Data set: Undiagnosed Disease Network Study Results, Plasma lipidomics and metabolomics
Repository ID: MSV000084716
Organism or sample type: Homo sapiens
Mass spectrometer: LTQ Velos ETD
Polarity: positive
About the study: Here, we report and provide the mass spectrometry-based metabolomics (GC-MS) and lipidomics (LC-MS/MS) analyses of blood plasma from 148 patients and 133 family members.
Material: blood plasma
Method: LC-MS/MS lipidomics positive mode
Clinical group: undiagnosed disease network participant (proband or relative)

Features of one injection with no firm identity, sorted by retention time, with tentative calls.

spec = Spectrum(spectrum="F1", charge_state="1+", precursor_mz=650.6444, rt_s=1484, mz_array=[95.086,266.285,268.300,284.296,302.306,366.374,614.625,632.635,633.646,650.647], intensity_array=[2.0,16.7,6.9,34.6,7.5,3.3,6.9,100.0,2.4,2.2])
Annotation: A weak lead: Cer 42:1;O2, C42H83NO3, [M+H]+. Confidence 0.67.
Peak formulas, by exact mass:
650.647 C42H84NO3+ (precursor)
632.635 C42H82NO2+
614.625 C42H80NO+
302.306 C18H40NO2+
284.296 C18H38NO+
268.300 C18H38N+
266.285 C18H36N+

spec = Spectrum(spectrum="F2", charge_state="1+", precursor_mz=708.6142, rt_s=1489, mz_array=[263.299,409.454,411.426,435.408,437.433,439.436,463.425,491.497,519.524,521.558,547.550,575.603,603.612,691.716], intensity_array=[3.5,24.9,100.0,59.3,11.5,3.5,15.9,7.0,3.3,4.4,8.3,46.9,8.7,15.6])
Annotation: Ion formula C43H82NO6+; adduct and structure open. A better scan would help confirm this.

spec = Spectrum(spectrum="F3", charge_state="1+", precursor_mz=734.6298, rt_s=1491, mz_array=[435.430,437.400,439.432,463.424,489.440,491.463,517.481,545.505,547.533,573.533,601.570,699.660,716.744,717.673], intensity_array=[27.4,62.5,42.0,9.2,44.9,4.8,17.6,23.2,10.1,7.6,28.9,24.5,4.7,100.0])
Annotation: Tentative composition C45H84NO6+. A better scan would help confirm this.

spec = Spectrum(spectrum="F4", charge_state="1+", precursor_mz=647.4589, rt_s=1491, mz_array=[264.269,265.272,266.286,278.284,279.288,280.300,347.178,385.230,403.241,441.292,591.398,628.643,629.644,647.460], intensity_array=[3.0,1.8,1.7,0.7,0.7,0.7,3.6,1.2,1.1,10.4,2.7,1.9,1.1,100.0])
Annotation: Ion C42H64O3P+, likely [M+H]+ of C42H63O3P; structure open. Likely class: Benzene and substituted derivatives. Confidence 0.84.
Possible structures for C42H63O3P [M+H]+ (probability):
Irgafos 168, CC(C)(C)c1ccc(OP(Oc2ccc(C(C)(C)C)cc2C(C)(C)C)Oc2ccc(C(C)(C)C)cc2C(C)(C)C)c(C(C)(C)C)c1, p=0.30
tris(3,5-ditert-butylphenyl) phosphite, CC(C)(C)c1cc(OP(Oc2cc(C(C)(C)C)cc(C(C)(C)C)c2)Oc2cc(C(C)(C)C)cc(C(C)(C)C)c2)cc(C(C)(C)C)c1, p=0.04
something else, p=0.66
Peak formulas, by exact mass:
647.460 C42H64O3P+ (precursor)
591.398 C38H56O3P+
403.241 C24H36O3P+
347.178 C20H28O3P+

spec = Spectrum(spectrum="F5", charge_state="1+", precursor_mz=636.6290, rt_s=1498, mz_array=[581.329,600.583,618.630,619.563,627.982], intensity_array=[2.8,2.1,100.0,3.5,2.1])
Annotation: Tentative composition C41H82NO3+. Some main peaks are unassigned, so the spectrum may be mixed.

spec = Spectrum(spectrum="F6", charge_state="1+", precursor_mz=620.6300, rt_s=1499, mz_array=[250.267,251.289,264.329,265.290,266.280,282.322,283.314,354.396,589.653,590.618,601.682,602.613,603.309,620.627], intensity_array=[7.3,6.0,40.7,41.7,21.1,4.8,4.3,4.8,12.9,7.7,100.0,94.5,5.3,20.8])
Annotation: Likely inorganic or metal-containing ion. A better scan would help confirm this. Confidence 0.78.

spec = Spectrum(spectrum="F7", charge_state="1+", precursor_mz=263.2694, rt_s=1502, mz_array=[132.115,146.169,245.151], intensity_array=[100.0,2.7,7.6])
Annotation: Tentative composition C14H35N2O2+. A better scan would help confirm this. Confidence 0.73.

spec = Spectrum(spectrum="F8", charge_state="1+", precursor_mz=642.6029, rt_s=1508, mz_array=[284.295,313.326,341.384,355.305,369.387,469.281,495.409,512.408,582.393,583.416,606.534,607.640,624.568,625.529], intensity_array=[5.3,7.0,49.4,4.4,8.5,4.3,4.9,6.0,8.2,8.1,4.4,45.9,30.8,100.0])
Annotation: Tentative composition C39H80NO5+.

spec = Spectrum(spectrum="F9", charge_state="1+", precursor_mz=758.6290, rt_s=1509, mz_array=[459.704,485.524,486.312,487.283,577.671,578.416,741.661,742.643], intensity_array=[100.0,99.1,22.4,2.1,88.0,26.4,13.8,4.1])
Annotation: Tentative composition C47H84NO6+. A better scan would help confirm this. Some main peaks are unassigned, so the spectrum may be mixed.

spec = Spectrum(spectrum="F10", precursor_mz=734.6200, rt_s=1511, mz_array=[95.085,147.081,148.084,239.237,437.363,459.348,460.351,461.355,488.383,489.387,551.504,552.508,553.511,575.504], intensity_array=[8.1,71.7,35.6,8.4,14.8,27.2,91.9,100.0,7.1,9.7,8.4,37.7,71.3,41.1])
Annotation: Tentative composition C45H82NO6+. The selected precursor is its M+2 isotope peak.

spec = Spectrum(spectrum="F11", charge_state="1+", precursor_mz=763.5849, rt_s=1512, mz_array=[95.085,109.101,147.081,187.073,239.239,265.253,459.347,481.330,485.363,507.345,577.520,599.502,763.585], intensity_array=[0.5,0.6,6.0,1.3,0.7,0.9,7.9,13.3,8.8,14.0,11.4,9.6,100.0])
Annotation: Tentative composition C47H80NaO6+.
Peak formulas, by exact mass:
763.585 C47H80NaO6+ (precursor)
577.520 C37H69O4+
507.345 C31H48NaO4+
485.363 C31H49O4+
459.347 C29H47O4+
265.253 C18H33O+
187.073 C10H12NaO2+
147.081 C10H11O+
109.101 C8H13+

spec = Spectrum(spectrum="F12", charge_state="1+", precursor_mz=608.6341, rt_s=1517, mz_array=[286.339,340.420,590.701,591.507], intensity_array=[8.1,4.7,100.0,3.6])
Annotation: Tentative composition C40H82NO2+. Some main peaks are unassigned, so the spectrum may be mixed.

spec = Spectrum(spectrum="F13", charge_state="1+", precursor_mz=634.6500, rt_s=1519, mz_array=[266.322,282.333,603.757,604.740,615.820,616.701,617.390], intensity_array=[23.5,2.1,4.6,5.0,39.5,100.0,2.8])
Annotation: Ion formula C42H84NO2+; adduct and structure open. A better scan would help confirm this. Some main peaks are unassigned, so the spectrum may be mixed.

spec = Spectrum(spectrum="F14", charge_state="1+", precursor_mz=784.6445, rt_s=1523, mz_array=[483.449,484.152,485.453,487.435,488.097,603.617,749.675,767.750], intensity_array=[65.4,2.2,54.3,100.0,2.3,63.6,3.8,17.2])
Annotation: Ion formula C49H86NO6+; adduct and structure open. A better scan would help confirm this.

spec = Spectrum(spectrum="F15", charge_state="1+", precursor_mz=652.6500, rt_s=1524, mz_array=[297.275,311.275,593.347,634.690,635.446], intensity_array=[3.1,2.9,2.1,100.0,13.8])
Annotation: Tentative composition C42H84NO3+. The selected precursor is its M+2 isotope peak.

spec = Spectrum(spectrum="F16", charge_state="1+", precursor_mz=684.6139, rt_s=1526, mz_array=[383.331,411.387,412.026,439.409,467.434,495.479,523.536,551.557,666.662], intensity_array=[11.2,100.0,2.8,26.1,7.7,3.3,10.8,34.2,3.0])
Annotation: Tentative composition C41H82NO6+. A better scan would help confirm this.

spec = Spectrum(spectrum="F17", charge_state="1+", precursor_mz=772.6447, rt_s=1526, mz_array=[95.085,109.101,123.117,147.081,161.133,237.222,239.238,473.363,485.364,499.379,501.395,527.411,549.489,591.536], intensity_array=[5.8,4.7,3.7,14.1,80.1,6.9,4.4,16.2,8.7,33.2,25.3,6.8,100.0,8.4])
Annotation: Tentative composition C48H86NO6+.
Peak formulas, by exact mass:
591.536 C38H71O4+
549.489 C35H65O4+
527.411 C34H55O4+
501.395 C32H53O4+
499.379 C32H51O4+
485.364 C31H49O4+
473.363 C30H49O4+
239.238 C16H31O+
237.222 C16H29O+
161.133 C12H17+
147.081 C10H11O+
109.101 C8H13+
95.085 C7H11+

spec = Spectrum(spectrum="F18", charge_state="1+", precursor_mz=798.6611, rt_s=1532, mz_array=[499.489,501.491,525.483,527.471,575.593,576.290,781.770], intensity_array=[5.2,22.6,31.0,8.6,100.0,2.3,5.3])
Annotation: Ion formula C50H88NO6+; adduct and structure open. A better scan would help confirm this.

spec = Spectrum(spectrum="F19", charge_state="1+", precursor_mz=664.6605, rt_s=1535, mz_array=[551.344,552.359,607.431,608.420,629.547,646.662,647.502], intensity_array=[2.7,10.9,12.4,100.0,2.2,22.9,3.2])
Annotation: Ion formula C43H86NO3+; adduct and structure open. A better scan would help confirm this. Some main peaks are unassigned, so the spectrum may be mixed.

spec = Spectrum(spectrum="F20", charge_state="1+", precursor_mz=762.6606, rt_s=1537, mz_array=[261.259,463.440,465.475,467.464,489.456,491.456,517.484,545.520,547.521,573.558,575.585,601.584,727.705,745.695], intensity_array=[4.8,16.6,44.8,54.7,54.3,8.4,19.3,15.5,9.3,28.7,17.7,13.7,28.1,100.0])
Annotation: Ion formula C47H88NO6+; adduct and structure open. A better scan would help confirm this.

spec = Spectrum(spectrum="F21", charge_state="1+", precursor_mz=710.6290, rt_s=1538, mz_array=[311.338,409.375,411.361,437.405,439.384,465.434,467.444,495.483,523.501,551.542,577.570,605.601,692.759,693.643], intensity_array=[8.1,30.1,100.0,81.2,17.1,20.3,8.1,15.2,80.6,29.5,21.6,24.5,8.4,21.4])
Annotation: Ion formula C43H84NO6+; adduct and structure open. A better scan would help confirm this.

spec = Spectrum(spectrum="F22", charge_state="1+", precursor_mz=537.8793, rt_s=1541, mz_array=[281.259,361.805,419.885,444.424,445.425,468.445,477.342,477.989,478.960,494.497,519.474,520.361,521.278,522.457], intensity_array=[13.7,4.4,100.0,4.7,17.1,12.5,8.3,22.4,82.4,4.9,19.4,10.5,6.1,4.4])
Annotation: Likely inorganic or metal-containing ion. A better scan would help confirm this. Confidence 0.78.

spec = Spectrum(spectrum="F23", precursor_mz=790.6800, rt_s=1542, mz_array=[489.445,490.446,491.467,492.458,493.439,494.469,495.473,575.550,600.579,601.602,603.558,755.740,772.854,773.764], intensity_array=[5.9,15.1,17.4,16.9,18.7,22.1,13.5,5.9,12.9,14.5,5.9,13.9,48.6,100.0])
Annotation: Tentative composition C49H90NO6+. The selected precursor is its M+2 isotope peak.

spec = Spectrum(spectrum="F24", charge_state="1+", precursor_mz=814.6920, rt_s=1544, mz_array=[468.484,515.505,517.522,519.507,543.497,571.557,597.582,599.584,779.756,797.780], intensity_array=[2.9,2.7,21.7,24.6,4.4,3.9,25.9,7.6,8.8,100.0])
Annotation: Ion formula C51H92NO6+; adduct and structure open. A better scan would help confirm this. Some main peaks are unassigned, so the spectrum may be mixed.

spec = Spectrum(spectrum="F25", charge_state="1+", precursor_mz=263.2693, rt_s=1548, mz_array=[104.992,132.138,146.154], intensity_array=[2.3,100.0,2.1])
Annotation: Tentative composition C14H35N2O2+. Confidence 0.74.
Peak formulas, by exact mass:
132.138 C7H18NO+

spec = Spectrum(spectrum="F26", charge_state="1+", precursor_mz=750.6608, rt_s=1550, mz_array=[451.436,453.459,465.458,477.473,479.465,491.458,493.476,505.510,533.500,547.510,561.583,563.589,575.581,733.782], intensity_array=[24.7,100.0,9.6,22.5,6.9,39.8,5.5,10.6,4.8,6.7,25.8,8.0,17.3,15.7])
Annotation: Tentative composition C46H88NO6+. A better scan would help confirm this.

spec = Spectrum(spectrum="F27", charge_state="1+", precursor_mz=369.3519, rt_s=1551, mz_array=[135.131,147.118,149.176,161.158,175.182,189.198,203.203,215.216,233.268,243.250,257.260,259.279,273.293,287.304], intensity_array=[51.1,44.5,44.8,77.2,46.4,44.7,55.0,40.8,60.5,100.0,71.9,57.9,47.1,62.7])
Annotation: Tentative composition C27H45+. A better scan would help confirm this. Some main peaks are unassigned, so the spectrum may be mixed.

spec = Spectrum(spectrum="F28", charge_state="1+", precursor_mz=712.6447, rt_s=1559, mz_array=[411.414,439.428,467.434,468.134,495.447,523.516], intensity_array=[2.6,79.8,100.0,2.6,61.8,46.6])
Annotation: Tentative composition C43H86NO6+.

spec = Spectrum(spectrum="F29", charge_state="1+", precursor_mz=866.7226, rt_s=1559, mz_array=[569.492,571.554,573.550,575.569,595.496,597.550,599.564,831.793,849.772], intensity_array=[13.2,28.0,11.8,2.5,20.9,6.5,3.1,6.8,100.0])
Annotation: Tentative composition C55H96NO6+. Some main peaks are unassigned, so the spectrum may be mixed.
